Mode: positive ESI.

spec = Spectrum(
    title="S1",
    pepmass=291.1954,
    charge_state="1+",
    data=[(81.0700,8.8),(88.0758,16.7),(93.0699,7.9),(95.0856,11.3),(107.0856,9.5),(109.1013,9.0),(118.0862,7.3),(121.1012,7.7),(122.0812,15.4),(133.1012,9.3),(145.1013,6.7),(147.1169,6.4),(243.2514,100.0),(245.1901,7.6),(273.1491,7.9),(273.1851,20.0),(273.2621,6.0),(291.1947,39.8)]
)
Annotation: Composition C18H27O3+; not identified further. A better scan would help confirm this. Eluted at 9.1 min.

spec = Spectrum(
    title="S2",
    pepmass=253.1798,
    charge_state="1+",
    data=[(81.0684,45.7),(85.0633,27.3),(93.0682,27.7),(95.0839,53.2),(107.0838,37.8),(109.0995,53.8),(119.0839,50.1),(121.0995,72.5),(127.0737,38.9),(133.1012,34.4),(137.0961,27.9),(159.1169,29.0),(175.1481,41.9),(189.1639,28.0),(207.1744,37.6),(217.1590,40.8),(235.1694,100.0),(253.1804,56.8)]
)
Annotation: Composition C15H25O3+; not identified further. A better scan would help confirm this. Eluted at 9.1 min.

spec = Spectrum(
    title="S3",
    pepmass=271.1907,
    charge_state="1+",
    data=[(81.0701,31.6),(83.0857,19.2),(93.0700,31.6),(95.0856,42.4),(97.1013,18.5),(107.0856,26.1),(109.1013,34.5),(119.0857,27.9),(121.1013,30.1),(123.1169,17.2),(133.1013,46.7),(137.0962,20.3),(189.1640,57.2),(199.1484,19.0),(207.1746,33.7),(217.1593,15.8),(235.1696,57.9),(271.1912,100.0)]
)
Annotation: Ion C15H27O4+, likely [M+H]+ of C15H26O4; structure open. Likely class: Fatty Acyls. Confidence 0.86. Eluted at 9.4 min.
Assigned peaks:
271.1912 precursor
235.1696 C15H23O2+
217.1593 C15H21O+
207.1746 C14H23O+
199.1484 C15H19+
189.1640 C14H21+
137.0962 C9H13O+
123.1169 C9H15+
119.0857 C9H11+
109.1013 C8H13+
107.0856 C8H11+
97.1013 C7H13+
95.0856 C7H11+
93.0700 C7H9+
83.0857 C6H11+
81.0701 C6H9+

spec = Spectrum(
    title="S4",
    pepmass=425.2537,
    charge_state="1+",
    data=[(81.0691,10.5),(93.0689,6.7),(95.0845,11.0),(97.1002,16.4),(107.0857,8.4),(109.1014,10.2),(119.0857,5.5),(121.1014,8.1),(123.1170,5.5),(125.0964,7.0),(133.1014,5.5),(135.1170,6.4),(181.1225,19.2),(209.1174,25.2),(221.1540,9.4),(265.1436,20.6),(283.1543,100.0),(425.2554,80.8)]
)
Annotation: Tentative composition C23H37O7+. Confidence 0.73. Eluted at 9.5 min.
Assigned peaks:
425.2554 precursor
283.1543 C15H23O5+
265.1436 C15H21O4+
221.1540 C14H21O2+
209.1174 C12H17O3+
181.1225 C11H17O2+
135.1170 C10H15+
125.0964 C8H13O+
123.1170 C9H15+
119.0857 C9H11+
109.1014 C8H13+
107.0857 C8H11+
81.0691 C6H9+

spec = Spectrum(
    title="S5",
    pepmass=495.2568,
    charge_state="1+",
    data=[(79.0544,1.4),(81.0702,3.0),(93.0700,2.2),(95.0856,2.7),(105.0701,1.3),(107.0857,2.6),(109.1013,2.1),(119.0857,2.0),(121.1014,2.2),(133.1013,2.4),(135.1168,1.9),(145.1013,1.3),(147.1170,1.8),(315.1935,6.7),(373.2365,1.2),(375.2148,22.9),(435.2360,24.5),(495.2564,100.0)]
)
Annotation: Ion C24H40NaO9+, likely [M+Na]+ of C24H40O9; structure open. Confidence 0.77. Eluted at 9.5 min.
Assigned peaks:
495.2564 precursor
435.2360 C22H36NaO7+
375.2148 C20H32NaO5+
315.1935 C18H28NaO3+
147.1170 C11H15+
145.1013 C11H13+
135.1168 C10H15+
119.0857 C9H11+
109.1013 C8H13+
107.0857 C8H11+
105.0701 C8H9+
95.0856 C7H11+
93.0700 C7H9+
81.0702 C6H9+
79.0544 C6H7+

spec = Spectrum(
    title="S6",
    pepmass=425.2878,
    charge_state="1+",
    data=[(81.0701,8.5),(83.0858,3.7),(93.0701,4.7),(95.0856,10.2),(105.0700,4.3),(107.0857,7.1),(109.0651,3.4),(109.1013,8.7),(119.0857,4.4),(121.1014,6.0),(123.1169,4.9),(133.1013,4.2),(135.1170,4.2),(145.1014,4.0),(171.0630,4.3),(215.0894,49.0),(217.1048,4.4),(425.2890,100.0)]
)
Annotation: Ion C22H42NaO6+, likely [M+Na]+ of C22H42O6; structure open. Another ion of the same compound would help confirm this. Confidence 0.84. Eluted at 9.7 min.
Assigned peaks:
425.2890 precursor
217.1048 C8H18NaO5+
215.0894 C8H16NaO5+
171.0630 C6H12NaO4+
145.1014 C11H13+
135.1170 C10H15+
123.1169 C9H15+
119.0857 C9H11+
109.1013 C8H13+
109.0651 C7H9O+
107.0857 C8H11+
105.0700 C8H9+
95.0856 C7H11+
93.0701 C7H9+
83.0858 C6H11+
81.0701 C6H9+

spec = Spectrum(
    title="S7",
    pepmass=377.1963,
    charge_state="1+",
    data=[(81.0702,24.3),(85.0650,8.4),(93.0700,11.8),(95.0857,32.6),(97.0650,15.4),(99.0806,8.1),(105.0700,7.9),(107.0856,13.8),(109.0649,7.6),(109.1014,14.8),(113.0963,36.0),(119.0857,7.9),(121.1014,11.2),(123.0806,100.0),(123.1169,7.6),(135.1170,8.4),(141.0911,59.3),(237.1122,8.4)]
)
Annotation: Tentative composition C21H29O6+. Confidence 0.83. Eluted at 9.8 min.
Assigned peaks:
237.1122 C13H17O4+
141.0911 C8H13O2+
135.1170 C10H15+
123.1169 C9H15+
119.0857 C9H11+
113.0963 C7H13O+
109.1014 C8H13+
109.0649 C7H9O+
107.0856 C8H11+
105.0700 C8H9+
99.0806 C6H11O+
97.0650 C6H9O+
95.0857 C7H11+
93.0700 C7H9+
85.0650 C5H9O+
81.0702 C6H9+

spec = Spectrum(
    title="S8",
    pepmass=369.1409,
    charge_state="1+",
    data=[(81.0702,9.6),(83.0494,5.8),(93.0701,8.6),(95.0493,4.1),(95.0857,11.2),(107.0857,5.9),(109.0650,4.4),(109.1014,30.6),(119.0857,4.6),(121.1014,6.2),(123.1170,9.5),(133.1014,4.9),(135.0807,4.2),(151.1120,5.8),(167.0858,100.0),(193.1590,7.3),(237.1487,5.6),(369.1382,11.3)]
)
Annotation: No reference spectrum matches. No formula scored well. Low-mass fragments fit 167.0858 C13H11+, 151.1120 C10H15O+, 123.1170 C9H15+, 109.1014 C8H13+, 107.0857 C8H11+, 95.0857 C7H11+, 93.0701 C7H9+, 83.0494 C5H7O+, 81.0702 C6H9+. Eluted at 9.8 min.

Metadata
Source given for the study: environmental samples
Instrument: Q Exactive
This injection: material: aerosol filter extract
Study: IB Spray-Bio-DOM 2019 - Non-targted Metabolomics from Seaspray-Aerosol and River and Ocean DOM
